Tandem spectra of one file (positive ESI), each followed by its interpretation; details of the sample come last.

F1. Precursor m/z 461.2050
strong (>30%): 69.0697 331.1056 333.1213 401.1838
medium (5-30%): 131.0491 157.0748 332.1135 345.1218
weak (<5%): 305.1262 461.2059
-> Likely formula C27H28N2O5 ([M+H]+, ion C27H29N2O5+). Confidence 0.81. It comes off at 6.1 min.
Annotated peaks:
69.0697 C5H9+
131.0491 C9H7O+
157.0748 C10H9N2+
305.1262 C19H17N2O2+ loss of C8H12O3
331.1056 C20H15N2O3+ loss of C7H14O2
333.1213 C20H17N2O3+ loss of C7H12O2
345.1218 C21H17N2O3+ loss of C6H12O2
401.1838 C25H25N2O3+ loss of C2H4O2
461.2059 precursor
Candidates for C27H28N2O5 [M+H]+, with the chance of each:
12% 9-deoxy-PF1233 A, C=CC(C)(C)C12Nc3ccccc3C1(OC(C)=O)CC1C(=O)OC(Cc3ccccc3)C(=O)N12
4% COc1ccc(C(C)(C#Cc2cccc(-c3nnc(C)o3)c2)CC(=O)O)cc1OC1CCCC1
3% COc1ccc(C(C)(C#Cc2cccc(-c3nc(C)no3)c2)CC(=O)O)cc1OC1CCCC1
81% not listed

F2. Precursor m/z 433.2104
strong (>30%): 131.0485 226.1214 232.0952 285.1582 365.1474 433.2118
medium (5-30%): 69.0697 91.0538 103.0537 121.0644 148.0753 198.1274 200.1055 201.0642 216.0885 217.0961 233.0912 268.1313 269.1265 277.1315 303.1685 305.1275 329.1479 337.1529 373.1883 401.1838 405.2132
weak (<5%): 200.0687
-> Best ion formula, uncertain: C26H29N2O4+. Confidence 0.60. It comes off at 6.3 min.
Annotated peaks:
69.0697 C5H9+
91.0538 C7H7+
103.0537 C8H7+
121.0644 C8H9O+
131.0485 C9H7O+
148.0753 C9H10NO+
198.1274 C14H16N+
200.0687 C12H10NO2+
200.1055 C13H14NO+
201.0642 C11H9N2O2+
216.0885 C12H12N2O2+•
217.0961 C12H13N2O2+
226.1214 C15H16NO+
232.0952 C13H14NO3+
233.0912 C12H13N2O3+
268.1313 C17H18NO2+ loss of C9H11NO2
269.1265 C16H17N2O2+ loss of C10H12O2
277.1315 C18H17N2O+ loss of C8H12O3
285.1582 C17H21N2O2+ loss of C9H8O2
303.1685 C17H23N2O3+ loss of C9H6O
305.1275 C19H17N2O2+ loss of C7H12O2
329.1479 C18H21N2O4+ loss of C8H8
337.1529 C20H21N2O3+ loss of C6H8O
365.1474 C21H21N2O4+ loss of C5H8
373.1883 C24H25N2O2+ loss of C2H4O2
401.1838 C25H25N2O3+ loss of CH4O
433.2118 precursor

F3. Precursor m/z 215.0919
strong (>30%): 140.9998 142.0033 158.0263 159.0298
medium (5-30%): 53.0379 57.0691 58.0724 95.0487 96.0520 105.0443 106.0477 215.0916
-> Precursor loses C4H8 to 159.0298. Low-mass fragments fit 105.0443 C6H5N2+, 95.0487 C6H7O+, 53.0379 C4H5+. It comes off at 6.4 min.

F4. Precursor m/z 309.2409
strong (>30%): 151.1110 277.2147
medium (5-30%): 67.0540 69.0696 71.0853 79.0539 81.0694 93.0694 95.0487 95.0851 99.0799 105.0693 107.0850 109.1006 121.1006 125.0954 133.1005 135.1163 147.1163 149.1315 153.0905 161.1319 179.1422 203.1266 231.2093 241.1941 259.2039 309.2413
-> Likely the lipid FA 18:3;O methyl ester (C19H32O3, [M+H]+). Confidence 0.75. It comes off at 7.3 min.
Annotated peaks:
67.0540 C5H7+
69.0696 C5H9+
71.0853 C5H11+
79.0539 C6H7+
81.0694 C6H9+
93.0694 C7H9+
95.0487 C6H7O+
95.0851 C7H11+
99.0799 C6H11O+
105.0693 C8H9+
107.0850 C8H11+
109.1006 C8H13+
121.1006 C9H13+ loss of C10H20O3
125.0954 C8H13O+ loss of C11H20O2
133.1005 C10H13+ loss of C9H20O3
135.1163 C10H15+ loss of C9H18O3
147.1163 C11H15+ loss of C8H18O3
149.1315 C11H17+ loss of C8H16O3
151.1110 C10H15O+ loss of C9H18O2
153.0905 C9H13O2+ loss of C10H20O
161.1319 C12H17+ loss of C7H16O3
179.1422 C12H19O+ loss of C7H14O2
231.2093 C17H27+ loss of C2H6O3
241.1941 C18H25+ loss of CH8O3
259.2039 C18H27O+ loss of CH6O2
277.2147 C18H29O2+ loss of CH4O
309.2413 precursor

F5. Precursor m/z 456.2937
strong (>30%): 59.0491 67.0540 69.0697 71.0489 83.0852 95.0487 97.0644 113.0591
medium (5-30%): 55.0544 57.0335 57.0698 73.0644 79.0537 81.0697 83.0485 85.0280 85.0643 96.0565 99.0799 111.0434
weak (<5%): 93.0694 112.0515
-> Best ion formula, uncertain: C24H42NO7+. Confidence 0.65. It comes off at 7.3 min.
Annotated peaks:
55.0544 C4H7+
57.0335 C3H5O+
57.0698 C4H9+
59.0491 C3H7O+
67.0540 C5H7+
69.0697 C5H9+
71.0489 C4H7O+
73.0644 C4H9O+
79.0537 C6H7+
81.0697 C6H9+
83.0485 C5H7O+
83.0852 C6H11+
85.0280 C4H5O2+
85.0643 C5H9O+
93.0694 C7H9+
95.0487 C6H7O+
97.0644 C6H9O+
99.0799 C6H11O+
111.0434 C6H7O2+
113.0591 C6H9O2+

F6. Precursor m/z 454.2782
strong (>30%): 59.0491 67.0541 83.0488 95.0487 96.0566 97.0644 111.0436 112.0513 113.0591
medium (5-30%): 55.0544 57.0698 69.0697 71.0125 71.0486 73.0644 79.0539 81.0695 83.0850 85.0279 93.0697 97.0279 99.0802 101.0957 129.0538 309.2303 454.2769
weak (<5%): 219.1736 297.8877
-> Best ion formula, uncertain: C24H40NO7+. Confidence 0.64. It comes off at 7.5 min.
Annotated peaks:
55.0544 C4H7+
57.0698 C4H9+
59.0491 C3H7O+
67.0541 C5H7+
69.0697 C5H9+
71.0125 C3H3O2+
71.0486 C4H7O+
73.0644 C4H9O+
79.0539 C6H7+
81.0695 C6H9+
83.0488 C5H7O+
83.0850 C6H11+
85.0279 C4H5O2+
93.0697 C7H9+
95.0487 C6H7O+
97.0279 C5H5O2+
97.0644 C6H9O+
99.0802 C6H11O+
101.0957 C6H13O+
111.0436 C6H7O2+
113.0591 C6H9O2+
129.0538 C6H9O3+
219.1736 C15H23O+
454.2769 precursor

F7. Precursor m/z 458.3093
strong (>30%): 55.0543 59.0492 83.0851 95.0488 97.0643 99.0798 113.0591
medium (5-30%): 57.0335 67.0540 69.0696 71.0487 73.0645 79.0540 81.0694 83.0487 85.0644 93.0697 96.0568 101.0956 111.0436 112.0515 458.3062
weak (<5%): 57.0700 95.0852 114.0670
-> Best ion formula, uncertain: C24H44NO7+. Confidence 0.79. It comes off at 7.5 min.
Annotated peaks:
55.0543 C4H7+
57.0335 C3H5O+
57.0700 C4H9+
59.0492 C3H7O+
67.0540 C5H7+
69.0696 C5H9+
71.0487 C4H7O+
73.0645 C4H9O+
79.0540 C6H7+
81.0694 C6H9+
83.0487 C5H7O+
83.0851 C6H11+
85.0644 C5H9O+
93.0697 C7H9+
95.0488 C6H7O+
95.0852 C7H11+
97.0643 C6H9O+
99.0798 C6H11O+
101.0956 C6H13O+
111.0436 C6H7O2+
113.0591 C6H9O2+
458.3062 precursor

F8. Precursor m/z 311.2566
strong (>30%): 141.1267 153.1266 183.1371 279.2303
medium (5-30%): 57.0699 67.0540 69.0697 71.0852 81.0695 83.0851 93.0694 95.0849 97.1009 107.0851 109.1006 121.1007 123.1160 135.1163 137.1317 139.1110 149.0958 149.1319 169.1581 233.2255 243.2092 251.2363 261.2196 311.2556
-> Likely formula C19H34O3 ([M+H]+, ion C19H35O3+). Confidence 0.78. It comes off at 7.6 min.
Annotated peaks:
57.0699 C4H9+
67.0540 C5H7+
69.0697 C5H9+
71.0852 C5H11+
81.0695 C6H9+
83.0851 C6H11+
93.0694 C7H9+
95.0849 C7H11+
97.1009 C7H13+
107.0851 C8H11+
109.1006 C8H13+
121.1007 C9H13+ loss of C10H22O3
123.1160 C9H15+ loss of C10H20O3
135.1163 C10H15+ loss of C9H20O3
137.1317 C10H17+ loss of C9H18O3
139.1110 C9H15O+ loss of C10H20O2
141.1267 C9H17O+ loss of C10H18O2
149.0958 C10H13O+ loss of C9H22O2
149.1319 C11H17+ loss of C8H18O3
153.1266 C10H17O+ loss of C9H18O2
169.1581 C11H21O+ loss of C8H14O2
183.1371 C11H19O2+ loss of C8H16O
233.2255 C17H29+ loss of C2H6O3
243.2092 C18H27+ loss of CH8O3
251.2363 C17H31O+ loss of C2H4O2
261.2196 C18H29O+ loss of CH6O2
279.2303 C18H31O2+ loss of CH4O
311.2556 precursor

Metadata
Organism or sample type: Aspergillus sp.
MS platform: LTQ Orbitrap XL
Sample metadata: genome: JAGMTT000000000; strain: MEXU 27854
Title: Acapulco Bay Aspergillus sp ACA9 for publication
